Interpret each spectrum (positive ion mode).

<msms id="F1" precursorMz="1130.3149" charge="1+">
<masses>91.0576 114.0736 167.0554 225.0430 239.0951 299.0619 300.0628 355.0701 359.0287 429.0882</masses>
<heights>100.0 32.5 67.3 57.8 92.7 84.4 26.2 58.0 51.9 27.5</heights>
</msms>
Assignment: Likely siloxane background ion. (p = 0.95). RT 13.7 min.

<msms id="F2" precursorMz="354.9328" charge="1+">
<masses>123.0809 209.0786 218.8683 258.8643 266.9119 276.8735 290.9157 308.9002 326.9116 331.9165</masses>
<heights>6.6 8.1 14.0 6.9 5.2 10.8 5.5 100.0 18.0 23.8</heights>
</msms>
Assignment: Likely inorganic or metal-containing ion. (p = 0.80). RT 14.0 min.

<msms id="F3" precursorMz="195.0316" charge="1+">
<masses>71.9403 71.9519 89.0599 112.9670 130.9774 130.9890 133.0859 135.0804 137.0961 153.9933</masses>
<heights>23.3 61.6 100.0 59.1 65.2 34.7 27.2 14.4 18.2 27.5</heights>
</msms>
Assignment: Small ions: 89.0599 C4H9O2+. Commonly read as 89.0599 (polyethylene glycol unit), though other structures fit. No confident formula. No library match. RT 14.0 min.

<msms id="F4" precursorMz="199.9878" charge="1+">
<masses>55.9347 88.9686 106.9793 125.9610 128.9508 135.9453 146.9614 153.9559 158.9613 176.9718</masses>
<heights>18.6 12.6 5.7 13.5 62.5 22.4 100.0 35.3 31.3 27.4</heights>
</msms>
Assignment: Likely inorganic or metal-containing ion. (p = 0.80). RT 16.6 min.

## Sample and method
Listed for the study as a whole: environmental samples, Synechococcus
MS platform: Q Exactive
Run details: material: marine DOM extract with 45 ug/mL algae extract added; method: positive mode, Q Exactive, MS2 DDA
Project: DOM LCMS Interlab Ring Trial - Lab 2
Keywords: Interlab DOM LCMS ring trial
